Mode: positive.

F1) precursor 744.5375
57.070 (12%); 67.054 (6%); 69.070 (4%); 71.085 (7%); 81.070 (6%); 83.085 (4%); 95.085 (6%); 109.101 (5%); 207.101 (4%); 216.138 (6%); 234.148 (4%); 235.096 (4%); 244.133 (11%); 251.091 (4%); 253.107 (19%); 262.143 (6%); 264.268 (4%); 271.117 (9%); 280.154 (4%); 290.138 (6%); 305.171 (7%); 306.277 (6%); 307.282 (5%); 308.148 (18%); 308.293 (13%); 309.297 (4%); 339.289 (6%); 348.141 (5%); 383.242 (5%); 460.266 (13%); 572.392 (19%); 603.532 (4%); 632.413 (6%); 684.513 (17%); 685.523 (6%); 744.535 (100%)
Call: Tentative composition C42H75NNaO8+. This ion alone may not settle the call. Confidence 0.63. Retention 10.3 min.
Peak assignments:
744.535 = C42H75NNaO8+ (precursor)
685.523 = C40H72NNaO6+•
684.513 = C40H71NNaO6+ loss of C2H4O2
632.413 = C34H59NNaO8+
572.392 = C32H55NNaO6+
460.266 = C24H39NNaO6+
383.242 = C21H35O6+
348.141 = C16H23NNaO6+
339.289 = C21H39O3+
308.293 = C20H38NO+
308.148 = C16H22NO5+
306.277 = C18H37NNaO+
305.171 = C16H26NaO4+
290.138 = C16H20NO4+
280.154 = C15H22NO4+
271.117 = C13H19O6+
264.268 = C18H34N+
262.143 = C15H20NO3+
253.107 = C13H17O5+
251.091 = C13H15O5+
244.133 = C15H18NO2+
235.096 = C13H15O4+
234.148 = C14H20NO2+
216.138 = C14H18NO+
207.101 = C12H15O3+
109.101 = C8H13+
95.085 = C7H11+
83.085 = C6H11+
81.070 = C6H9+
71.085 = C5H11+
69.070 = C5H9+
67.054 = C5H7+
57.070 = C4H9+

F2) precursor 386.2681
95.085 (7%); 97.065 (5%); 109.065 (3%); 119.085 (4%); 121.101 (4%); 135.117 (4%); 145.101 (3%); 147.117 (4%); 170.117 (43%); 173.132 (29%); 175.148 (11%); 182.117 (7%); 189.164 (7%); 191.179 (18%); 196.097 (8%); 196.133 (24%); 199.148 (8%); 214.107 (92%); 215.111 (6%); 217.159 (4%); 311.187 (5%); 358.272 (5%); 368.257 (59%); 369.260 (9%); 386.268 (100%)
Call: Likely formula C24H35NO3 ([M+H]+, ion C24H36NO3+). Confidence 0.92. Retention 10.3 min.
Peak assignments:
386.268 = C24H36NO3+ (precursor)
368.257 = C24H34NO2+ loss of H2O
217.159 = C15H21O+
199.148 = C15H19+
196.133 = C11H18NO2+
196.097 = C10H14NO3+
191.179 = C14H23+
189.164 = C14H21+
182.117 = C10H16NO2+
175.148 = C13H19+
173.132 = C13H17+
170.117 = C9H16NO2+
147.117 = C11H15+
121.101 = C9H13+
119.085 = C9H11+
97.065 = C6H9O+
95.085 = C7H11+

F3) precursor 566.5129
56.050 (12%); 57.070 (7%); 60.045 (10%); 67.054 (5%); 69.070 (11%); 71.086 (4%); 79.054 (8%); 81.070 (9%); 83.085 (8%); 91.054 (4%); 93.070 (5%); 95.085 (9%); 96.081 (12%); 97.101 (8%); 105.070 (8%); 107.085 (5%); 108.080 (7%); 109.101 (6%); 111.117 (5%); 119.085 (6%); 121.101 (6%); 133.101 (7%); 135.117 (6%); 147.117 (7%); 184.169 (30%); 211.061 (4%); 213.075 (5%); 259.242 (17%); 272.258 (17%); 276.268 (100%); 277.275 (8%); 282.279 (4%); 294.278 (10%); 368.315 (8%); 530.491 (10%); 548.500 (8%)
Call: Probably Cer 35:2;O3, C35H67NO4, as [M+H]+. Confidence 0.78. Retention 10.3 min.
Peak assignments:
530.491 = C35H64NO2+ loss of 2 H2O
368.315 = C22H42NO3+
294.278 = C19H36NO+
276.268 = C19H34N+
272.258 = C16H34NO2+
259.242 = C19H31+
184.169 = C11H22NO+
147.117 = C11H15+
135.117 = C10H15+
133.101 = C10H13+
121.101 = C9H13+
119.085 = C9H11+
111.117 = C8H15+
109.101 = C8H13+
108.080 = C7H10N+
107.085 = C8H11+
105.070 = C8H9+
97.101 = C7H13+
96.081 = C6H10N+
95.085 = C7H11+
93.070 = C7H9+
91.054 = C7H7+
83.085 = C6H11+
81.070 = C6H9+
79.054 = C6H7+
71.086 = C5H11+
69.070 = C5H9+
67.054 = C5H7+
60.045 = C2H6NO+
57.070 = C4H9+
56.050 = C3H6N+

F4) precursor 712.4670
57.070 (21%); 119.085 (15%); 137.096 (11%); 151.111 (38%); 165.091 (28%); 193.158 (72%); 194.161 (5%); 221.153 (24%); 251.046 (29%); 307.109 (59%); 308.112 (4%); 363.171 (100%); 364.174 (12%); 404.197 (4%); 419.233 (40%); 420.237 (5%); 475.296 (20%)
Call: Low-mass fragments fit 151.111 C10H15O+, 137.096 C9H13O+, 119.085 C9H11+, 57.070 C4H9+. Candidate ion formulas, none certain: C42H67NO6P+ 0.13. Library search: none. Retention 10.3 min.

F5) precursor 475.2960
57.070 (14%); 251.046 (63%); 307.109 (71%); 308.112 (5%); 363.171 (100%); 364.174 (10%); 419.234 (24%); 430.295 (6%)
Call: Likely formula C28H43O4P ([M+H]+, ion C28H44O4P+). Confidence 0.89. Retention 10.3 min.
Chance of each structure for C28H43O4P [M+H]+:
30% bis(2,4-ditert-butylphenyl) hydrogen phosphate, CC(C)(C)c1ccc(OP(=O)(O)Oc2ccc(C(C)(C)C)cc2C(C)(C)C)c(C(C)(C)C)c1
7% bis(2,6-ditert-butylphenyl) hydrogen phosphate, CC(C)(C)c1cccc(C(C)(C)C)c1OP(=O)(O)Oc1c(C(C)(C)C)cccc1C(C)(C)C
4% CC(C)(C)CC(C)(C)c1ccc(OP(=O)(O)Oc2ccc(C(C)(C)CC(C)(C)C)cc2)cc1
3% bis(3,5-ditert-butylphenyl) hydrogen phosphate, CC(C)(C)c1cc(OP(=O)(O)Oc2cc(C(C)(C)C)cc(C(C)(C)C)c2)cc(C(C)(C)C)c1
56% something else
Peak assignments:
419.234 = C24H36O4P+ loss of C4H8
363.171 = C20H28O4P+
307.109 = C16H20O4P+
251.046 = C12H12O4P+
57.070 = C4H9+

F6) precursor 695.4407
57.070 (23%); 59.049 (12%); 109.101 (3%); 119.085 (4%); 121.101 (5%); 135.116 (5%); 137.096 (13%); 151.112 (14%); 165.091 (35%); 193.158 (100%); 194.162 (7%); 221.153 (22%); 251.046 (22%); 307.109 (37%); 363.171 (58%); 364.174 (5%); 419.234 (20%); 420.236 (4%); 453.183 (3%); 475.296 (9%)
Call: Low-mass fragments fit 151.112 C10H15O+, 137.096 C9H13O+, 121.101 C9H13+, 59.049 C3H7O+, 57.070 C4H9+. Formula: undetermined. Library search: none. Retention 10.3 min.

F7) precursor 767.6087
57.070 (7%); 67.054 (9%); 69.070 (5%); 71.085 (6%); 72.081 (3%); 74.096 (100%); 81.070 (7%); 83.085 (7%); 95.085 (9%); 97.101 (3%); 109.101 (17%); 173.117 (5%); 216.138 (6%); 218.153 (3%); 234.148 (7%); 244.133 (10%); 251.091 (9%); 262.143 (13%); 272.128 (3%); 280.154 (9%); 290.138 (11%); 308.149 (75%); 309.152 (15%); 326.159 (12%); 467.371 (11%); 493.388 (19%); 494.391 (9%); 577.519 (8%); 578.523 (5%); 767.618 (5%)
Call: Low-mass fragments fit 109.101 C8H13+, 95.085 C7H11+, 83.085 C6H11+, 81.070 C6H9+, 74.096 C4H12N+, 71.085 C5H11+, 69.070 C5H9+, 67.054 C5H7+, 57.070 C4H9+. Formula: undetermined. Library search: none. Retention 10.3 min.

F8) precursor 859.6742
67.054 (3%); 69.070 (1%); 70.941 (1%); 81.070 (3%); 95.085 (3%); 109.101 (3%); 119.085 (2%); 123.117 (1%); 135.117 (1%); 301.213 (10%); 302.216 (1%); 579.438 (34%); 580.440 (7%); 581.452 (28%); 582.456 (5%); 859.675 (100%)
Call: Tentative composition C54H92NaO6+. Confidence 0.61. Retention 10.3 min.
Peak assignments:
859.675 = C54H92NaO6+ (precursor)
581.452 = C36H62NaO4+
301.213 = C18H30NaO2+
119.085 = C9H11+
109.101 = C8H13+
95.085 = C7H11+
81.070 = C6H9+
67.054 = C5H7+

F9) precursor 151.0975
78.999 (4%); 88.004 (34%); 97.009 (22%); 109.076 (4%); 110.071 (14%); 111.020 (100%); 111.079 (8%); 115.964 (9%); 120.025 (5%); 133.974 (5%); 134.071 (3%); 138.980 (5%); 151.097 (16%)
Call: Tentative composition C7H11N4+. Some main peaks are unassigned, so the spectrum may be mixed. Retention 10.3 min.

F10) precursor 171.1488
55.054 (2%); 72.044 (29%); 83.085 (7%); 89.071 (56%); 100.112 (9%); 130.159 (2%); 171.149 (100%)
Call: Likely formula C9H18N2O ([M+H]+, ion C9H19N2O+). Confidence 0.89. Retention 10.4 min.
Chance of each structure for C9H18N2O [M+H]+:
28% 3-Cyclohexyl-1,1-dimethylurea, CN(C)C(=O)NC1CCCCC1
72% something else
Peak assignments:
171.149 = C9H19N2O+ (precursor)
100.112 = C6H14N+ loss of C3H5NO
89.071 = C3H9N2O+ loss of C6H10
83.085 = C6H11+ loss of C3H8N2O
72.044 = C3H6NO+ loss of C6H13N

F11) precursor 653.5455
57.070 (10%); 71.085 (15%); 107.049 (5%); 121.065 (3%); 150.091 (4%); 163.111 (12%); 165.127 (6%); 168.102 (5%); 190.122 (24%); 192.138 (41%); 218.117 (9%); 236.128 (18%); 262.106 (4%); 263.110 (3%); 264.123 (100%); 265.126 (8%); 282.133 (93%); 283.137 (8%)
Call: Low-mass fragments fit 168.102 C9H14NO2+, 165.127 C11H17O+, 163.111 C11H15O+, 107.049 C7H7O+, 71.085 C5H11+, 57.070 C4H9+. Formula: undetermined. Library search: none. Retention 10.4 min.

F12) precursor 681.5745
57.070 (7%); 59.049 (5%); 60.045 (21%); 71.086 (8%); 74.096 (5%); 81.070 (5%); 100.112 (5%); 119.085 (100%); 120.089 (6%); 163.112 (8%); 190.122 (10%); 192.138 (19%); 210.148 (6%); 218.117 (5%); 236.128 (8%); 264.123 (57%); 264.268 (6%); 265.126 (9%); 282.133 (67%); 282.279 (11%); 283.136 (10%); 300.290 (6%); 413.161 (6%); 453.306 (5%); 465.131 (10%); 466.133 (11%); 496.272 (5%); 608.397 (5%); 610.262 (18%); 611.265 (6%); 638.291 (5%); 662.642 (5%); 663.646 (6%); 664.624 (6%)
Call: Low-mass fragments fit 163.112 C11H15O+, 119.085 C9H11+, 71.086 C5H11+, 60.045 C2H6NO+, 57.070 C4H9+. Candidate ion formulas, none certain: C40H77N2O6+ 0.15. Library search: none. Retention 10.4 min.

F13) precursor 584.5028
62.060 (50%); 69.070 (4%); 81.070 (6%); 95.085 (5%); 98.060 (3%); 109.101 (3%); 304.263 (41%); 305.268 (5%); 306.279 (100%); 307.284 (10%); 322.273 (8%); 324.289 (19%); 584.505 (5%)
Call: Likely formula C38H65NO3 ([M+H]+, ion C38H66NO3+). Confidence 0.71. Retention 10.4 min.
Chance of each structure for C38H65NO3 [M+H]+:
10% CCC=CCC=CCC=CCCCCCCCC(=O)OCCNC(=O)CCCCCCCC=CCC=CCCCCC (in silico)
5% CCC=CCC=CCC=CCCCCCCCC(=O)N(CCO)C(=O)CCCCCCCC=CCC=CCCCCC (in silico)
85% something else
Peak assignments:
584.505 = C38H66NO3+ (precursor)
324.289 = C20H38NO2+
322.273 = C20H36NO2+
306.279 = C20H36NO+
304.263 = C20H34NO+
95.085 = C7H11+
81.070 = C6H9+
62.060 = C2H8NO+

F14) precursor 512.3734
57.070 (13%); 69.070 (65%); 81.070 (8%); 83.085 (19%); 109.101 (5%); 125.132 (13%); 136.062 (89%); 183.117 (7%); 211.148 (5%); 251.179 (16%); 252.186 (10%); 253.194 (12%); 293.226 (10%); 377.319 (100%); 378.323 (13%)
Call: Low-mass fragments fit 136.062 C5H6N5+, 125.132 C9H17+, 83.085 C6H11+, 81.070 C6H9+, 69.070 C5H9+, 57.070 C4H9+. Possible markers: 136.062 (protonated adenine). Formula: undetermined. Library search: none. Retention 10.5 min.

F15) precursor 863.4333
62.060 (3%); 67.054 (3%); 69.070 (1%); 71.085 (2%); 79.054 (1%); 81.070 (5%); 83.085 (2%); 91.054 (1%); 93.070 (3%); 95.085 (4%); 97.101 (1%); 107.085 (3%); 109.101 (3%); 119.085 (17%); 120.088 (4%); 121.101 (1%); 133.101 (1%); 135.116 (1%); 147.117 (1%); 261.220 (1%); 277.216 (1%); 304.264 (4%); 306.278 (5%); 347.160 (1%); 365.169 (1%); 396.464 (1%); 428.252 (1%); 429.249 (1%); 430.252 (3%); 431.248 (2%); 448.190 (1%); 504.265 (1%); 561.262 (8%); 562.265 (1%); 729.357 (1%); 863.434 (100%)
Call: Low-mass fragments fit 135.116 C10H15+, 133.101 C10H13+, 121.101 C9H13+, 119.085 C9H11+, 109.101 C8H13+, 107.085 C8H11+, 95.085 C7H11+, 93.070 C7H9+, 91.054 C7H7+, 83.085 C6H11+, 81.070 C6H9+, 79.054 C6H7+, 71.085 C5H11+, 69.070 C5H9+, 67.054 C5H7+, 62.060 C2H8NO+. Formula: undetermined. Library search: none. Retention 10.5 min.

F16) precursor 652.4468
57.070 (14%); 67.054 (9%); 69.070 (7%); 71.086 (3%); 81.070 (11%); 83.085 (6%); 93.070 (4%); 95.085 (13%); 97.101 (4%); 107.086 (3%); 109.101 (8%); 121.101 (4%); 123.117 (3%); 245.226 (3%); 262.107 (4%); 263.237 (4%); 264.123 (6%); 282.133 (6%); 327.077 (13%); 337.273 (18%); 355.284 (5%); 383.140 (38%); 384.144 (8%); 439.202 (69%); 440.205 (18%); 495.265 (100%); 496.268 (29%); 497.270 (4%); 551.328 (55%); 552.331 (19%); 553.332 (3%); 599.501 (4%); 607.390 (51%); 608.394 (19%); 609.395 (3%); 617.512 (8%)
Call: Neutral losses: C2H7N to 607.390. Low-mass fragments fit 109.101 C8H13+, 95.085 C7H11+, 83.085 C6H11+, 81.070 C6H9+, 69.070 C5H9+, 67.054 C5H7+, 57.070 C4H9+. Formula: undetermined. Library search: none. Retention 10.5 min.

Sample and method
Sample origin: Alternaria
Instrument: Q Exactive
Study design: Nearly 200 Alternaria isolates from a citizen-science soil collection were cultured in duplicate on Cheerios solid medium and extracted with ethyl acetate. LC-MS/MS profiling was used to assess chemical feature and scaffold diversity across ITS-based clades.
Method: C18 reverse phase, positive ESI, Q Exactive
Time: 3 weeks
Material: fungal culture extract
Extract: ethyl acetate
Dataset: Chemical and Genetic Fungal Diversity
